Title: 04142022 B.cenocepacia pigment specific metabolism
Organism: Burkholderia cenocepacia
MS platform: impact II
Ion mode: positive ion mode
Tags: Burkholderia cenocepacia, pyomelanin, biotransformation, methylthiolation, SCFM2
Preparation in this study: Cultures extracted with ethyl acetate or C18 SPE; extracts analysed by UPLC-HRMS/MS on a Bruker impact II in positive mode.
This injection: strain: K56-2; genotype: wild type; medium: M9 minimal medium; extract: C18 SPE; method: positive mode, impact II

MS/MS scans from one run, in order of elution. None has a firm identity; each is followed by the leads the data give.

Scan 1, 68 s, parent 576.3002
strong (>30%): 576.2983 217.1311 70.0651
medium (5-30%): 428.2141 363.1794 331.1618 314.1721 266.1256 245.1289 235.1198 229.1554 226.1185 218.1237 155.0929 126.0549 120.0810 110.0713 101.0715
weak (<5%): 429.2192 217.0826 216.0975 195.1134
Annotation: Small ions: 120.0810 C8H10N+, 101.0715 C4H9N2O+, 70.0651 C4H8N+. Formula: undetermined. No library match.

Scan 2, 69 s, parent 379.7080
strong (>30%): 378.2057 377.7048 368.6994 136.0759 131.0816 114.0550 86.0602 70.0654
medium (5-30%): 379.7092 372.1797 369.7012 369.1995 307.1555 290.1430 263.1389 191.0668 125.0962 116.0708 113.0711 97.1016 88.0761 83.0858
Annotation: Small ions: 116.0708 C5H10NO2+, 114.0550 C5H8NO2+, 113.0711 C5H9N2O+, 97.1016 C7H13+, 88.0761 C4H10NO+, 86.0602 C4H8NO+, 83.0858 C6H11+, 70.0654 C4H8N+. Formula: undetermined. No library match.

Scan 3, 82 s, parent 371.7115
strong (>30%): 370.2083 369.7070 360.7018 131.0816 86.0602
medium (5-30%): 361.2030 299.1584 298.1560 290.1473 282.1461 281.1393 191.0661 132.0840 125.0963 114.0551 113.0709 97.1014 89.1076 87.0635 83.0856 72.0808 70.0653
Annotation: Small ions: 114.0551 C5H8NO2+, 113.0709 C5H9N2O+, 97.1014 C7H13+, 89.1076 C4H13N2+, 86.0602 C4H8NO+, 83.0856 C6H11+, 72.0808 C4H10N+, 70.0653 C4H8N+. Formula: undetermined. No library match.

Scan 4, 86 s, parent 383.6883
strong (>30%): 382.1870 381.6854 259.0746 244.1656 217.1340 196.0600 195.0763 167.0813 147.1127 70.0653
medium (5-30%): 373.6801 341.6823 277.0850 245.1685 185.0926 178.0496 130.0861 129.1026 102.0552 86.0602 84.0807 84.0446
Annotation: Small ions: 102.0552 C4H8NO2+, 86.0602 C4H8NO+, 84.0807 C5H10N+, 84.0446 C4H6NO+, 70.0653 C4H8N+. Formula: undetermined. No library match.

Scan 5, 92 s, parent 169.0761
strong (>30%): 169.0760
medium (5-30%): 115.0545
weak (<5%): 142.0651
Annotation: Tentatively Norharman, c1ccc2c(c1)[nH]c1cnccc12 or a related isomer (C11H8N2, [M+H]+). Class: Indoles and derivatives.
Ranked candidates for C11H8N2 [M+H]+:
  Norharman, c1ccc2c(c1)[nH]c1cnccc12: 27%
  5-Carboline, c1ccc2c(c1)[nH]c1ccncc12: 4%
  something else: 69%
Assigned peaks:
  169.0760 precursor
  142.0651 C10H8N+ (loss of HCN)
  115.0545 C9H7+ (loss of C2H2N2)

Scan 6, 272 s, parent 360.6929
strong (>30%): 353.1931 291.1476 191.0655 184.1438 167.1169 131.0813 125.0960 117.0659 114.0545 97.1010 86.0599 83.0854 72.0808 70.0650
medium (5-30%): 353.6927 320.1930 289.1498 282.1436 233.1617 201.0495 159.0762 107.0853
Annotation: Small ions: 107.0853 C8H11+, 97.1010 C7H13+, 86.0599 C4H8NO+, 83.0854 C6H11+, 72.0808 C4H10N+, 70.0650 C4H8N+. Formula: undetermined. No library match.

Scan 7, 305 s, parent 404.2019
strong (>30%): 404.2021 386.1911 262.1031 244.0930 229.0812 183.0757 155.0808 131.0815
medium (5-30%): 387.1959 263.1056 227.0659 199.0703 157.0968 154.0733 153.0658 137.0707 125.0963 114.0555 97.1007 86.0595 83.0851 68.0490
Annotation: Likely formula C17H29N3O8 ([M+H]+, ion C17H30N3O8+).
Assigned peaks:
  404.2021 precursor
  386.1911 C17H28N3O7+ (loss of H2O)
  262.1031 C9H16N3O6+
  244.0930 C9H14N3O5+
  229.0812 C9H13N2O5+
  227.0659 C9H11N2O5+
  199.0703 C8H11N2O4+
  183.0757 C8H11N2O3+
  157.0968 C7H13N2O2+
  155.0808 C7H11N2O2+
  153.0658 C7H9N2O2+
  137.0707 C7H9N2O+
  125.0963 C8H13O+
  114.0555 C5H8NO2+
  97.1007 C7H13+
  86.0595 C4H8NO+
  83.0851 C6H11+
  68.0490 C4H6N+

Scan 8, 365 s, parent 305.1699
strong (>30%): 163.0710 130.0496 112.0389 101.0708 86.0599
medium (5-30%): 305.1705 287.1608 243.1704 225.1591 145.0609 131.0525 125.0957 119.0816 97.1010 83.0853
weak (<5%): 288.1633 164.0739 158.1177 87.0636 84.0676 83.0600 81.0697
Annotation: Likely formula C13H24N2O6 ([M+H]+, ion C13H25N2O6+).
Assigned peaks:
  305.1705 precursor
  287.1608 C13H23N2O5+ (loss of H2O)
  243.1704 C12H23N2O3+ (loss of CH2O3)
  225.1591 C12H21N2O2+ (loss of CH4O4)
  163.0710 C5H11N2O4+
  145.0609 C5H9N2O3+
  130.0496 C5H8NO3+
  125.0957 C8H13O+
  119.0816 C4H11N2O2+
  112.0389 C5H6NO2+
  101.0708 C4H9N2O+
  97.1010 C7H13+
  86.0599 C4H8NO+
  83.0853 C6H11+
  83.0600 C4H7N2+

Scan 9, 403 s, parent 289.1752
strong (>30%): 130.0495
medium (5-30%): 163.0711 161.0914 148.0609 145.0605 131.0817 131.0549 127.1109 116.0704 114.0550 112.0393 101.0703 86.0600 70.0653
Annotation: Likely formula C13H24N2O5 ([M+H]+, ion C13H25N2O5+).
Assigned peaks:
  163.0711 C5H11N2O4+
  161.0914 C6H13N2O3+
  148.0609 C5H10NO4+
  145.0605 C5H9N2O3+
  130.0495 C5H8NO3+
  127.1109 C8H15O+
  116.0704 C5H10NO2+
  114.0550 C5H8NO2+
  112.0393 C5H6NO2+
  101.0703 C4H9N2O+
  86.0600 C4H8NO+
  70.0653 C4H8N+

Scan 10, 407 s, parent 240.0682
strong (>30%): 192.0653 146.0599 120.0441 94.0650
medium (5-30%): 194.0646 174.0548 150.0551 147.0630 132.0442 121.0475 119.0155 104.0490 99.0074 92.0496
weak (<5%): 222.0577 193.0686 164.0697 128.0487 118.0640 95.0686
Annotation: [M+H]+ of C11H13NO3S; best candidate, uncertain: Thiobutacin, CSC(CC(=O)c1ccccc1N)C(=O)O.
Ranked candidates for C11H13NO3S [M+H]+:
  Thiobutacin, CSC(CC(=O)c1ccccc1N)C(=O)O: 69%
  4-anilino-2-methylsulfanyl-4-oxobutanoic acid, CSC(CC(=O)Nc1ccccc1)C(=O)O: 6%
  something else: 25%
Assigned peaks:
  222.0577 C11H12NO2S+ (loss of H2O)
  194.0646 C10H12NOS+ (loss of CH2O2)
  192.0653 C10H10NO3+ (loss of CH4S)
  174.0548 C10H8NO2+ (loss of CH6OS)
  150.0551 C8H8NO2+ (loss of C3H6OS)
  146.0599 C9H8NO+ (loss of C2H6O2S)
  132.0442 C8H6NO+
  128.0487 C9H6N+
  120.0441 C7H6NO+
  119.0155 C4H7O2S+
  104.0490 C7H6N+
  99.0074 C4H3O3+
  94.0650 C6H8N+
  92.0496 C6H6N+

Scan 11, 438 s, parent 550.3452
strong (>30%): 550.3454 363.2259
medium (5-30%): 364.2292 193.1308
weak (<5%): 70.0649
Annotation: Best ion formula, uncertain: C27H49N3NaO7+.
Assigned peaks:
  550.3454 precursor
  193.1308 C9H18N2NaO+
  70.0649 C4H8N+

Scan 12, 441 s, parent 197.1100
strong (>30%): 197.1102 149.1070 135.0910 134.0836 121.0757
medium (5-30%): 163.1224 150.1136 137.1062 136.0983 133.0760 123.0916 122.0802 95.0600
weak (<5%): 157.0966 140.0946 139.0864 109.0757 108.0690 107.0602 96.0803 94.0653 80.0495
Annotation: Likely formula C10H16N2S ([M+H]+, ion C10H17N2S+). Class: Diazines.
Assigned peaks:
  197.1102 precursor
  163.1224 C10H15N2+ (loss of H2S)
  149.1070 C9H13N2+ (loss of CH4S)
  137.1062 C8H13N2+ (loss of C2H4S)
  135.0910 C8H11N2+ (loss of C2H6S)
  133.0760 C8H9N2+ (loss of C2H8S)
  123.0916 C7H11N2+ (loss of C3H6S)
  121.0757 C7H9N2+ (loss of C3H8S)
  109.0757 C6H9N2+ (loss of C4H8S)
  107.0602 C6H7N2+ (loss of C4H10S)
  96.0803 C6H10N+
  95.0600 C5H7N2+
  94.0653 C6H8N+
  80.0495 C5H6N+

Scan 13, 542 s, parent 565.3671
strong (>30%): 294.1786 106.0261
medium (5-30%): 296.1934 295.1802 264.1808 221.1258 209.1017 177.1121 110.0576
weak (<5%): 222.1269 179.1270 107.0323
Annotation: Best ion formula, uncertain: C26H50N6NaO6+.
Assigned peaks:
  110.0576 C4H9NNaO+
  106.0261 C4H5NNaO+
